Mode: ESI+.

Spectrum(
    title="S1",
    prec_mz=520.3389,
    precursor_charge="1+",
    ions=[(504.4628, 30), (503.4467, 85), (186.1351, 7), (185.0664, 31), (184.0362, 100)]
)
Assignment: Tentative composition C26H51NO7P+. It comes off at 4900 s. CE 35.

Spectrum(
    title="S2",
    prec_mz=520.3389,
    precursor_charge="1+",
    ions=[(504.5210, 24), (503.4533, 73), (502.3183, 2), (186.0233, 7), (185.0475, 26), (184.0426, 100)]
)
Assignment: Tentative composition C26H51NO7P+. A better scan would help confirm this. It comes off at 4903 s. CE 35.

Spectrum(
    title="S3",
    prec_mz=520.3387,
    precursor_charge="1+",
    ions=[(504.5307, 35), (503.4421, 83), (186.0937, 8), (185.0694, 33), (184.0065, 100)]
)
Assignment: Tentative composition C26H51NO7P+. A better scan would help confirm this. It comes off at 4899 s. CE 35.

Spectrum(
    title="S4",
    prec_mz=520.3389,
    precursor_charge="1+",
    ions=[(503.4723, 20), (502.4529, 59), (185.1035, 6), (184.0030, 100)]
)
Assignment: Tentative composition C26H51NO7P+. It comes off at 4902 s. CE 35.

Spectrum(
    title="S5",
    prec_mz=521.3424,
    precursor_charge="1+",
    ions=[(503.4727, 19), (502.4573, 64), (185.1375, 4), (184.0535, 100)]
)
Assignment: Tentative composition C26H51NO7P+. What was isolated is the M+1 isotope of that ion. It comes off at 4911 s. CE 35.

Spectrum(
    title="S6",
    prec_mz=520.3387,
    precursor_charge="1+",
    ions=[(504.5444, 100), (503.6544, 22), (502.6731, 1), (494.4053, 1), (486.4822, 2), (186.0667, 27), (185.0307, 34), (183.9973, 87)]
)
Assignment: Tentative composition C26H51NO7P+. A better scan would help confirm this. Much of the strong signal is not assigned to this ion. It comes off at 4912 s. CE 35.

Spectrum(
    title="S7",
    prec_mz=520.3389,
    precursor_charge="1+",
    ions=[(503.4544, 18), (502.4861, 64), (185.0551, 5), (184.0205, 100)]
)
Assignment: Tentative composition C26H51NO7P+. A better scan would help confirm this. Much of the strong signal is not assigned to this ion. It comes off at 4899 s. CE 35.

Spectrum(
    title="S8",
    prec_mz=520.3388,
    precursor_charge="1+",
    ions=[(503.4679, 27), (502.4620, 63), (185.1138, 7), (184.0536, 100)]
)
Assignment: Tentative composition C26H51NO7P+. A better scan would help confirm this. It comes off at 4907 s. CE 35.

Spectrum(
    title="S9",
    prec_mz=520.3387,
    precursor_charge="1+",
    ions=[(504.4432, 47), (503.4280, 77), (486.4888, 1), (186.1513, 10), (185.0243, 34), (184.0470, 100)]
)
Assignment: Tentative composition C26H51NO7P+. A better scan would help confirm this. Much of the strong signal is not assigned to this ion. It comes off at 4915 s. CE 35.

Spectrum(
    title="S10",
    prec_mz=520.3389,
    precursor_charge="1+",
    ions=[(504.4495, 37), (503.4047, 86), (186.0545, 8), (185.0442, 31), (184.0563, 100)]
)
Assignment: Tentative composition C26H51NO7P+. A better scan would help confirm this. It comes off at 4902 s. CE 35.

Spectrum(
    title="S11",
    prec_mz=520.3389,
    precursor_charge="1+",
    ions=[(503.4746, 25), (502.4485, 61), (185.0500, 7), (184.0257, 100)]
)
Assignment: Tentative composition C26H51NO7P+. A better scan would help confirm this. It comes off at 4905 s. CE 35.

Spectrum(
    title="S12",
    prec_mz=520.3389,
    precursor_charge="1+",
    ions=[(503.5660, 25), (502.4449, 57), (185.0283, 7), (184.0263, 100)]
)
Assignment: Tentative composition C26H51NO7P+. A better scan would help confirm this. Much of the strong signal is not assigned to this ion. It comes off at 4901 s. CE 35.

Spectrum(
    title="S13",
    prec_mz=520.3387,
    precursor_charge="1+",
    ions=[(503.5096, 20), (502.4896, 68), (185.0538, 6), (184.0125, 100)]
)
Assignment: Tentative composition C26H51NO7P+. A better scan would help confirm this. (p = 0.78). It comes off at 4898 s. CE 35.

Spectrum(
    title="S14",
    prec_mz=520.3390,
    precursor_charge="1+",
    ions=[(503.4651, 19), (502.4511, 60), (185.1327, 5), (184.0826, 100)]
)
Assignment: Tentative composition C26H51NO7P+. A better scan would help confirm this. It comes off at 4904 s. CE 35.

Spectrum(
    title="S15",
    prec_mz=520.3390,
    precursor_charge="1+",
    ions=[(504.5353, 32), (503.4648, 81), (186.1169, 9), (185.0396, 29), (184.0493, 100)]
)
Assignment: Tentative composition C26H51NO7P+. It comes off at 4904 s. CE 35.

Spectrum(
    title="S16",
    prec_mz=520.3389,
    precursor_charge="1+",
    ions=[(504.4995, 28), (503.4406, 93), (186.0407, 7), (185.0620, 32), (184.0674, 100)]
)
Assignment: Tentative composition C26H51NO7P+. A better scan would help confirm this. Much of the strong signal is not assigned to this ion. It comes off at 4906 s. CE 35.

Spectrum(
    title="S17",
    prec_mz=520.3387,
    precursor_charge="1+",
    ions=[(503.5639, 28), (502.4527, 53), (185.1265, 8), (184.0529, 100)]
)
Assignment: Tentative composition C26H51NO7P+. (p = 0.64). It comes off at 4914 s. CE 35.

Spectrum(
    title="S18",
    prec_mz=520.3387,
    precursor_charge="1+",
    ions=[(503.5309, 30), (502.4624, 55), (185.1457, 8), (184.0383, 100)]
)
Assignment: Tentative composition C26H51NO7P+. A better scan would help confirm this. It comes off at 4912 s. CE 35.

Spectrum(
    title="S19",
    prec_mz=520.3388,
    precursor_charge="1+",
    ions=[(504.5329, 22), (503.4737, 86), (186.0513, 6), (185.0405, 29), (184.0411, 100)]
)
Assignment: Tentative composition C26H51NO7P+. A better scan would help confirm this. It comes off at 4908 s. CE 35.

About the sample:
Listed for the study as a whole: Petroselinum crispum, blank sample
Mass spectrometer: LTQ-FT (Thermo Fisher Scientific)
Sample metadata: tissue: root; cultivar: Paramount; treatment: cultivation shelf grown, 34S labeled; organism: Petroselinum crispum
Title: LC-MS analysis of parsley
Accession: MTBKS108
